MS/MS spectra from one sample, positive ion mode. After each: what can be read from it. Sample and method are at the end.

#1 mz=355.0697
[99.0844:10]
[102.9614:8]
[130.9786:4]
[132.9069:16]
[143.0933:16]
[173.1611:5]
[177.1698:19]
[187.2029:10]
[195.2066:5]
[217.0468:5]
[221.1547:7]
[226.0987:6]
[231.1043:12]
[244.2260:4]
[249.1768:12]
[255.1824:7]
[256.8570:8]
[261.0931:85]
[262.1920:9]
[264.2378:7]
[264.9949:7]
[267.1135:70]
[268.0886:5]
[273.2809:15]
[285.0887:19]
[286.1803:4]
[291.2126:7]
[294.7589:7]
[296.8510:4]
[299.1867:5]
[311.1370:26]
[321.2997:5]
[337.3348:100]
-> Reads as siloxane background ion. A better scan would help confirm this. Eluted at 218 s.

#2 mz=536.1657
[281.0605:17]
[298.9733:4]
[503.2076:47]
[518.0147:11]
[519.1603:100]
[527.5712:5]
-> Reads as siloxane background ion. A better scan would help confirm this. Eluted at 223 s.

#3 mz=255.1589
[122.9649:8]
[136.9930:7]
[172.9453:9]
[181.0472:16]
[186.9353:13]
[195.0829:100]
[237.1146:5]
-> Composition C14H23O4+; not identified further. A better scan would help confirm this. Much of the strong signal is not assigned to this ion. Eluted at 195 s.

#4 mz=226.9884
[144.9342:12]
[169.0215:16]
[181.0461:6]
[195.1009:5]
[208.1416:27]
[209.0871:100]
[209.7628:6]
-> Likely salt cluster ion: C4H7O5Na4+. A better scan would help confirm this. Eluted at 201 s.

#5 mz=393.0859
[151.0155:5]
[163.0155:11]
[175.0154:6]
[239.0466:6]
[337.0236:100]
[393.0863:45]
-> Neutral losses: C4H8 to 337.0236. Formula candidates: C20H19NaO5P+ 0.13. Eluted at 182 s.

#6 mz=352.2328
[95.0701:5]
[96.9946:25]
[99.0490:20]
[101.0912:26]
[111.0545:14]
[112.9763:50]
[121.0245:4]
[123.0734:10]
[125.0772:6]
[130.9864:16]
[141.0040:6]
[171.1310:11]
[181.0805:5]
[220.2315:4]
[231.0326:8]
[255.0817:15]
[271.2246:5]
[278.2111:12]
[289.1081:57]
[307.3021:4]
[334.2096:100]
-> Composition C16H34NO7+; not identified further. A better scan would help confirm this. Much of the strong signal is not assigned to this ion. Eluted at 186 s.

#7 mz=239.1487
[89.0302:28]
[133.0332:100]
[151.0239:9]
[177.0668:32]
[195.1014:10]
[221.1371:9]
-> Composition C10H23O6+; not identified further. A better scan would help confirm this. Much of the strong signal is not assigned to this ion. Eluted at 173 s.

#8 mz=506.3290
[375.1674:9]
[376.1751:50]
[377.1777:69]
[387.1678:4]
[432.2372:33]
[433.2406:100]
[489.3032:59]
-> Neutral losses: NH3 to 489.3032. Formula candidates: C29H48NO4S+ 0.60; C23H49NNaO9+ 0.14. Under C29H48NO4S+: fragment formulas: 489.3032 C29H45O4S+, 433.2406 C25H37O4S+, 377.1777 C21H29O4S+. Eluted at 186 s.

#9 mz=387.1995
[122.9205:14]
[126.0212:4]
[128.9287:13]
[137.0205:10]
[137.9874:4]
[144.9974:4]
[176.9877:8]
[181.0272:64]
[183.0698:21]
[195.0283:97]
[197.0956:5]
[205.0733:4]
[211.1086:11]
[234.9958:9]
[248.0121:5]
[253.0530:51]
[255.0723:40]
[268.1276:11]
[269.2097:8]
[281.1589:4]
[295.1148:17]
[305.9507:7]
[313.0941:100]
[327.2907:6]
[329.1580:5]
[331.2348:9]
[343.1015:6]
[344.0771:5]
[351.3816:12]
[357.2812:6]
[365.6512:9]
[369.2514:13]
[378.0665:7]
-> Ion formula probably C17H32NaO8+. A better scan would help confirm this. Much of the strong signal is not assigned to this ion. Eluted at 202 s.

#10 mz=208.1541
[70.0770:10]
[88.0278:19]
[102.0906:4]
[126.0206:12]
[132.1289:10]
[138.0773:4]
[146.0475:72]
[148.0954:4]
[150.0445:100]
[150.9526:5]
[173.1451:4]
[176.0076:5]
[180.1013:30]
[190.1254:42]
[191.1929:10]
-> Ion formula probably C9H22NO4+. A better scan would help confirm this. Much of the strong signal is not assigned to this ion. Eluted at 182 s.

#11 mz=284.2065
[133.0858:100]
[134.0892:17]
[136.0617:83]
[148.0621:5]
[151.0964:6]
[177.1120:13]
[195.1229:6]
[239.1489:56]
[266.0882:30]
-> Ion formula probably C12H30NO6+. Eluted at 175 s.
Peak formulas, by exact mass: 133.0858 = C6H13O3+; 151.0964 = C6H15O4+; 195.1229 = C8H19O5+ (C4H11NO lost); 239.1489 = C10H23O6+ (C2H7N lost)

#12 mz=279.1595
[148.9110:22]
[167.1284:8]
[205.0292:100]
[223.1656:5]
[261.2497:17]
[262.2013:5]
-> Ion formula probably C16H23O4+. A better scan would help confirm this. Much of the strong signal is not assigned to this ion. Eluted at 210 s.

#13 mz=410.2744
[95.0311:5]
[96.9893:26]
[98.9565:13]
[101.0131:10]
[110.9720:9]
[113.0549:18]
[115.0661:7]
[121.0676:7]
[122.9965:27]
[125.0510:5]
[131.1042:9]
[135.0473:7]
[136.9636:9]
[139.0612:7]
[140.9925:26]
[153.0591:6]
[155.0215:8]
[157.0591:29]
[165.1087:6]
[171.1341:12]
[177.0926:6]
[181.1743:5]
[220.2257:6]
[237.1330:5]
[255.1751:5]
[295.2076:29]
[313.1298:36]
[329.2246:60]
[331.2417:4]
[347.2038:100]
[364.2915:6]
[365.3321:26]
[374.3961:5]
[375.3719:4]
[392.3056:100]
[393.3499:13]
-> Ion formula probably C19H40NO8+. A better scan would help confirm this. Much of the strong signal is not assigned to this ion. Eluted at 188 s.

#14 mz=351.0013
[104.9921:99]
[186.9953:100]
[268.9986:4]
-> Likely salt cluster ion: C8H12O8Na5+. Eluted at 196 s.

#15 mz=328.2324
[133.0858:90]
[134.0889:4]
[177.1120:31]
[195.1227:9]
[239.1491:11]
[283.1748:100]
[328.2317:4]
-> Ion C14H34NO7+, likely [M+NH4]+ of C14H30O7; structure open. Likely class: Organooxygen compounds. Eluted at 179 s.
Peak formulas, by exact mass: 133.0858 = C6H13O3+; 177.1120 = C8H17O4+; 195.1227 = C8H19O5+; 239.1491 = C10H23O6+ (C4H11NO lost); 283.1748 = C12H27O7+ (C2H7N lost); 328.2317 = precursor
Candidates for C14H30O7 [M+NH4]+, with the chance of each: 0.47 CCOCCOCCOCCOCCOCCOCCO; 0.53 not listed

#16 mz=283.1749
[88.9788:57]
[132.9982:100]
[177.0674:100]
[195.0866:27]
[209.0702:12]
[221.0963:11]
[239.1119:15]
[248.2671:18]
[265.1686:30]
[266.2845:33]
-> Ion formula probably C12H27O7+. A better scan would help confirm this. Much of the strong signal is not assigned to this ion. Eluted at 196 s.

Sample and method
Source: Homo sapiens
Acquired on: LTQ Orbitrap Velos
Sample: method: lipidomics, positive mode; treatment: MERS-CoV delta4b mutant infection; time: 7 hours; material: Calu-3 2B4 cells
Data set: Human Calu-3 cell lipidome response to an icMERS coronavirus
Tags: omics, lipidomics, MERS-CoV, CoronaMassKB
